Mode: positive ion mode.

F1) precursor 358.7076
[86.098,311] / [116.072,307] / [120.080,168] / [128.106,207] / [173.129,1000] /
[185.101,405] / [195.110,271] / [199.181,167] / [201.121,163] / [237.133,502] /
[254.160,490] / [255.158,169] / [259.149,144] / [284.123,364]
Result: Fragments with one fitting formula: 120.080 C8H10N+. Commonly read as 120.080 (phenylalanine immonium), though other structures fit. No formula scored well. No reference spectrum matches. Retention time: 3.7 min.

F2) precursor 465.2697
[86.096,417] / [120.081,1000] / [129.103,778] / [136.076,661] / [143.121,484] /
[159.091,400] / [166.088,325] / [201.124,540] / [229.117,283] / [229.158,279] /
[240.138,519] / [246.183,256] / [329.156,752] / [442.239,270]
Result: Peaks explained: 201.124 C9H17N2O3+, 129.103 C6H13N2O+, 120.081 C8H10N+. Best ion formula, uncertain: C23H37N4O6+. Confidence 0.55. Retention time: 3.7 min.

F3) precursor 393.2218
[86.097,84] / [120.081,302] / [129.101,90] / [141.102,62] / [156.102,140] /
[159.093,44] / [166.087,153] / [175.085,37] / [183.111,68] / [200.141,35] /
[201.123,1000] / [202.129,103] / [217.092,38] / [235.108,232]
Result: Fragments with one fitting formula: 156.102 C8H14NO2+, 141.102 C7H13N2O+, 120.081 C8H10N+. Commonly read as 120.081 (phenylalanine immonium), though other structures fit. No formula scored well. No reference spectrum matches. Retention time: 3.7 min.

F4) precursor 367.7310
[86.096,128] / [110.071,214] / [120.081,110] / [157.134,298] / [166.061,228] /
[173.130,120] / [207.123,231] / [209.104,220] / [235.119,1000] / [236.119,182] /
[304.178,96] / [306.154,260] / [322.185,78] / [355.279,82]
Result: Fragments with one fitting formula: 120.081 C8H10N+, 86.096 C5H12N+. No formula scored well. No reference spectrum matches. Retention time: 3.7 min.

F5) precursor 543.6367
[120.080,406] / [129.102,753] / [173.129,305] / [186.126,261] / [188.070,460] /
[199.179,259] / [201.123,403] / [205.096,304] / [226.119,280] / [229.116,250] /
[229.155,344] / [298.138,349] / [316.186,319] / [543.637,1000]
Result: Fragments with one fitting formula: 129.102 C6H13N2O+. No formula scored well. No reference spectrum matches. Retention time: 3.7 min.

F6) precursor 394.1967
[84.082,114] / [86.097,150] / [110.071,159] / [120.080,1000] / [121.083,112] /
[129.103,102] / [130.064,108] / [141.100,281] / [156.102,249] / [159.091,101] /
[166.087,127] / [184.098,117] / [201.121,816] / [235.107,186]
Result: C19H28N3O6+; most likely C19H27N3O6 as [M+H]+. No structure assigned. A better scan would help confirm this. Confidence 0.75. Retention time: 3.7 min.
Ranked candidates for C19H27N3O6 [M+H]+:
  Asp-Leu-Phe, CC(C)CC(NC(=O)C(N)CC(=O)O)C(=O)NC(Cc1ccccc1)C(=O)O, p=0.11
  Asp-Ile-Phe, CCC(C)C(NC(=O)C(N)CC(=O)O)C(=O)NC(Cc1ccccc1)C(=O)O, p=0.05
  Glu-Val-Phe, CC(C)C(NC(=O)C(N)CCC(=O)O)C(=O)NC(Cc1ccccc1)C(=O)O, p=0.03
  not listed, p=0.81

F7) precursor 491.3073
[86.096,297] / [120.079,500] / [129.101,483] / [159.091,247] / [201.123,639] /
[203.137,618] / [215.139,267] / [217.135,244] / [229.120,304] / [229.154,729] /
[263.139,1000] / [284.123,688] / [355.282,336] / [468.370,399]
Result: Fragments with one fitting formula: 159.091 C10H11N2+, 86.096 C5H12N+. Commonly read as 159.091 (tryptophan immonium), 86.096 (leucine or isoleucine immonium), though other structures fit. No formula scored well. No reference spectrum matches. Retention time: 3.8 min.

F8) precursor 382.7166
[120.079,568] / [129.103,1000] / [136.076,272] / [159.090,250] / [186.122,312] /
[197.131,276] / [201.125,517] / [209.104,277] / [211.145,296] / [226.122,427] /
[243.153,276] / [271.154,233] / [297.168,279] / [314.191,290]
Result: Fragments with one fitting formula: 136.076 C8H10NO+, 129.103 C6H13N2O+. Commonly read as 136.076 (tyrosine immonium), though other structures fit. No formula scored well. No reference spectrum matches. Retention time: 3.8 min.

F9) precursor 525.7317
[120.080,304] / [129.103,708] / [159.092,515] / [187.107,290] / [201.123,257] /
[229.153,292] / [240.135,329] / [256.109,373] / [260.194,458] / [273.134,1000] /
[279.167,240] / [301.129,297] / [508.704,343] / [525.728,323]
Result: Neutral losses: NH3 to 508.704. Fragments with one fitting formula: 159.092 C10H11N2+. Commonly read as 159.092 (tryptophan immonium), though other structures fit. No formula scored well. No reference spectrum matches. Retention time: 3.8 min.

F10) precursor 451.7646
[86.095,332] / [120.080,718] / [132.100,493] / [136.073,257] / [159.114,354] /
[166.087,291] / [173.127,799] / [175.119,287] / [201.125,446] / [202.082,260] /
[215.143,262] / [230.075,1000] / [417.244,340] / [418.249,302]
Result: Fragments with one fitting formula: 120.080 C8H10N+. Commonly read as 120.080 (phenylalanine immonium), though other structures fit. No formula scored well. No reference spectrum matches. Retention time: 3.8 min.

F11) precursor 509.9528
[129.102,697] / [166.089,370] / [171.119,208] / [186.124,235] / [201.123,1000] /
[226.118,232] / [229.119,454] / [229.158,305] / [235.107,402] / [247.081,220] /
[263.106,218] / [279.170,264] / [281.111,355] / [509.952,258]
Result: Fragments with one fitting formula: 129.102 C6H13N2O+. No formula scored well. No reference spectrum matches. Retention time: 3.8 min.

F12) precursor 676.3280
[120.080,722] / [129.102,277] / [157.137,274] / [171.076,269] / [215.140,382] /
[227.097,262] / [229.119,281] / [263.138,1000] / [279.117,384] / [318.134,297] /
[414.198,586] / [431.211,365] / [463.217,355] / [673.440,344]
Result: C31H46N7O10+; most likely C31H45N7O10 as [M+H]+. No structure assigned. A better scan would help confirm this. Confidence 0.74. Retention time: 3.8 min.

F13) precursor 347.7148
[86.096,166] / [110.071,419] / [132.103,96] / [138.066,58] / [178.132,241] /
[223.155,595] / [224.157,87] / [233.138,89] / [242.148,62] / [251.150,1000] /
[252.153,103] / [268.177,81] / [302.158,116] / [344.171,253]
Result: Fragments with one fitting formula: 138.066 C6H8N3O+, 110.071 C5H8N3+, 86.096 C5H12N+. Commonly read as 110.071 (histidine immonium), 86.096 (leucine or isoleucine immonium), though other structures fit. No formula scored well. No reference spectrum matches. Retention time: 3.8 min.

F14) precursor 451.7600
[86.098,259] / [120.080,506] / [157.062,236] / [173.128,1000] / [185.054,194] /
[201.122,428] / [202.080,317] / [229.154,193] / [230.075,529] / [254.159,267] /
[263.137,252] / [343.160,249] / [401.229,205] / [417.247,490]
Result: Fragments with one fitting formula: 173.128 C8H17N2O2+, 120.080 C8H10N+. Commonly read as 120.080 (phenylalanine immonium), though other structures fit. No formula scored well. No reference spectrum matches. Retention time: 3.8 min.

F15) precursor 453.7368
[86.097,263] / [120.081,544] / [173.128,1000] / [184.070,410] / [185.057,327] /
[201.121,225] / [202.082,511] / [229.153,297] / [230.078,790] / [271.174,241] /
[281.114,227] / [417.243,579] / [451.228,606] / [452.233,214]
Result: Fragments with one fitting formula: 120.081 C8H10N+, 86.097 C5H12N+. Commonly read as 120.081 (phenylalanine immonium), 86.097 (leucine or isoleucine immonium), though other structures fit. No formula scored well. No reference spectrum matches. Retention time: 3.8 min.

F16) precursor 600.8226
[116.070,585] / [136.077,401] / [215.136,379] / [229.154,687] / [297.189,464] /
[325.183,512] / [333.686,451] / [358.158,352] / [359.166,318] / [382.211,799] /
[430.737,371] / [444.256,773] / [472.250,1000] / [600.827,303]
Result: Fragments with one fitting formula: 116.070 C5H10NO2+. No formula scored well. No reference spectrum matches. Retention time: 3.8 min.

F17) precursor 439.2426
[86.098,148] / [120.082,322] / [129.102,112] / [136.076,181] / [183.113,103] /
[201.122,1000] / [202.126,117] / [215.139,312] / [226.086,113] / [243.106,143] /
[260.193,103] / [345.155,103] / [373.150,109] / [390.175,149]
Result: Best ion formula, uncertain: C22H35N2O7+. A better scan would help confirm this. Confidence 0.76. Retention time: 3.8 min.

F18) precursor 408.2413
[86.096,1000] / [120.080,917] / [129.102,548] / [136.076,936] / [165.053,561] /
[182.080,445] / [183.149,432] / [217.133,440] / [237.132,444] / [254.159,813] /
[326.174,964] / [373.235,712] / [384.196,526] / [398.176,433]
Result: Fragments with one fitting formula: 136.076 C8H10NO+, 120.080 C8H10N+, 86.096 C5H12N+. Commonly read as 136.076 (tyrosine immonium), 120.080 (phenylalanine immonium), 86.096 (leucine or isoleucine immonium), though other structures fit. No formula scored well. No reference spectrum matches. Retention time: 3.9 min.

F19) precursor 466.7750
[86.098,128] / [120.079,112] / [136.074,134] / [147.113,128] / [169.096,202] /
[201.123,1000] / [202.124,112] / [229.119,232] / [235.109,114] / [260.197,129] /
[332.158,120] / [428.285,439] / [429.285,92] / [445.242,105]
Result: Fragments with one fitting formula: 147.113 C6H15N2O2+. No formula scored well. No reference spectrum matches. Retention time: 3.9 min.

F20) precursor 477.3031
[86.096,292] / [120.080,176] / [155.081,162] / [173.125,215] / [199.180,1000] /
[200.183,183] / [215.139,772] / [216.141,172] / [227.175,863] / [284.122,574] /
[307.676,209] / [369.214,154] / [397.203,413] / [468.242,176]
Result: Fragments with one fitting formula: 155.081 C7H11N2O2+, 120.080 C8H10N+, 86.096 C5H12N+. Commonly read as 120.080 (phenylalanine immonium), 86.096 (leucine or isoleucine immonium), though other structures fit. No formula scored well. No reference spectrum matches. Retention time: 3.9 min.

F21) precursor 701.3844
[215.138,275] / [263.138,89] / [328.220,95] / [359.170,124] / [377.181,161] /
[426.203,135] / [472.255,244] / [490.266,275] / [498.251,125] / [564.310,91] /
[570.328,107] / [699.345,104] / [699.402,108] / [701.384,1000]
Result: Ranked ion formulas (unconfirmed): C41H51F2N4O4+ (82% of fragment height); C38H52F3N4O5+ (82% of fragment height). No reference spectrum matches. Retention time: 3.9 min.

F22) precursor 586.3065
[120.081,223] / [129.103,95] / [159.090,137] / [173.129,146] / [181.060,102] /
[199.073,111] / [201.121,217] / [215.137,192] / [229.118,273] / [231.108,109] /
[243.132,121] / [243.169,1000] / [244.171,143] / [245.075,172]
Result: No formula scored well. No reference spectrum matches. Retention time: 3.9 min.

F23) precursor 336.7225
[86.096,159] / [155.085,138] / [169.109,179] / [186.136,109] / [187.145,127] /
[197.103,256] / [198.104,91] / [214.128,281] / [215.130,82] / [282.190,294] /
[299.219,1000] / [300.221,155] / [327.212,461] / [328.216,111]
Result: Fragments with one fitting formula: 86.096 C5H12N+. Commonly read as 86.096 (leucine or isoleucine immonium), though other structures fit. No formula scored well. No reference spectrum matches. Retention time: 3.9 min.

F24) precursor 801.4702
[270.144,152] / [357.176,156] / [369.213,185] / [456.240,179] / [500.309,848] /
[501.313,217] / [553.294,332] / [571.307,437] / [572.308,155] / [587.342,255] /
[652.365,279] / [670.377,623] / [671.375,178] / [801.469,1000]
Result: Peaks explained: 587.342 C30H51O11+, 571.307 C25H43N6O9+, 456.240 C15H34N7O9+. Best ion formula, uncertain: C36H65N8O12+. Confidence 0.56. Retention time: 3.9 min.

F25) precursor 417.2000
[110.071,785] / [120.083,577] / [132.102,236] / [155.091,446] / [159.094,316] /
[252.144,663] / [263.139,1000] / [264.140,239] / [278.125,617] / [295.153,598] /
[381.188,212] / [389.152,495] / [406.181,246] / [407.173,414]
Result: Fragments with one fitting formula: 132.102 C6H14NO2+. No formula scored well. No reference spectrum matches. Retention time: 3.9 min.

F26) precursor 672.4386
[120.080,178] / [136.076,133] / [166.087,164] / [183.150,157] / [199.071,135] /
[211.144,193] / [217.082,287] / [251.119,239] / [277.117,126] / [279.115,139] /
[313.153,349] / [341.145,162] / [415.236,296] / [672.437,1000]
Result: Fragments with one fitting formula: 166.087 C9H12NO2+, 120.080 C8H10N+. Commonly read as 120.080 (phenylalanine immonium), though other structures fit. No formula scored well. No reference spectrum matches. Retention time: 3.9 min.

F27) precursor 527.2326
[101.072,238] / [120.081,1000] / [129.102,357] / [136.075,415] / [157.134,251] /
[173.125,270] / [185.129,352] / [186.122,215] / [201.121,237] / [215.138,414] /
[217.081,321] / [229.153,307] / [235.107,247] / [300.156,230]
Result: Fragments with one fitting formula: 129.102 C6H13N2O+, 120.081 C8H10N+. Commonly read as 120.081 (phenylalanine immonium), though other structures fit. No formula scored well. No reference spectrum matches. Retention time: 3.9 min.

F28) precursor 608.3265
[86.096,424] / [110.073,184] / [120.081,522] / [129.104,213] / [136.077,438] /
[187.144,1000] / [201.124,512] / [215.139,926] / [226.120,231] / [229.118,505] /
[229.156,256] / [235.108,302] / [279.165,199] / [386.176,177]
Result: C29H46N5O9+; most likely C29H45N5O9 as [M+H]+. No structure assigned. A better scan would help confirm this. Confidence 0.82. Retention time: 3.9 min.
Ranked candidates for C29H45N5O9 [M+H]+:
  CCC(C)C(NC(=O)C(N)C(C)O)C(=O)NC(C(=O)NC(CCC(=O)O)C(=O)NC(Cc1ccccc1)C(=O)O)C(C)C (in silico), p=0.07
  CC(C)CC(NC(=O)C(N)C(C)O)C(=O)NC(C(=O)NC(CCC(=O)O)C(=O)NC(Cc1ccccc1)C(=O)O)C(C)C (in silico), p=0.03
  not listed, p=0.90

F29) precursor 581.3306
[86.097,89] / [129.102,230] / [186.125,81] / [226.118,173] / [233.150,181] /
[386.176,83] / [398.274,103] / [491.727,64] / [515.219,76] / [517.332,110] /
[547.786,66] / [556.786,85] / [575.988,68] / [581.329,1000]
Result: Fragments with one fitting formula: 129.102 C6H13N2O+. No formula scored well. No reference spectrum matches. Retention time: 4.0 min.

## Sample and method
Species: Homo sapiens
MS platform: maXis
Method: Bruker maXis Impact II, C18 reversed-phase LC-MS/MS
Clinical group: cystic fibrosis
Material: sputum
Extract: ethyl acetate and methanol
Study: Longitudinal CF Sputum Samples
